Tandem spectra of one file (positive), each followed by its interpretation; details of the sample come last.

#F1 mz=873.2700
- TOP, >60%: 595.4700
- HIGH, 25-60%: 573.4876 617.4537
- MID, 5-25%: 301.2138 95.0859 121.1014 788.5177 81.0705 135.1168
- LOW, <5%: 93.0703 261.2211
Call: Fragments with one fitting formula: 135.1168 C10H15+, 121.1014 C9H13+, 95.0859 C7H11+, 81.0705 C6H9+. It comes off at 1754 s.

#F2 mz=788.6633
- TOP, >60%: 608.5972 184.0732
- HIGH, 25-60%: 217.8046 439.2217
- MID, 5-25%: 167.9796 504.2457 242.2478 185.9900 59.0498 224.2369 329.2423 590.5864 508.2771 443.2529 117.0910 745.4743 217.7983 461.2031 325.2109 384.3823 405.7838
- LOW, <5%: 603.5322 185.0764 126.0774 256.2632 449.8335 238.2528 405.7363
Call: Mass differences fit C6H12O6 to 608.5972. Fragments with one fitting formula: 59.0498 C3H7O+. It comes off at 1755 s.

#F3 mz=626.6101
- TOP, >60%: 608.5973 [C39H78NO3+ (loss of H2O)]
- MID, 5-25%: 242.2475 [C15H32NO+] 224.2371 [C15H30N+] 217.7684 590.5870 [C39H76NO2+ (loss of 2 H2O)] 384.3834 [C24H50NO2+] 217.7633 217.7735 608.6250 256.2632 [C16H34NO+] 60.0451 [C2H6NO+]
Call: Probably Cer 39:0;O3, C39H79NO4, as [M+H]+. Estimated probability 0.84. It comes off at 1756 s.

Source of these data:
Sample origin: Euploea core
Acquired on: Q Exactive
Study design: Untargeted metabolomics of a gut segment (midgut, MG1) from the butterfly Euploea core.
Study: Euploeacore ECMG1gutsegment untargeted mzxml
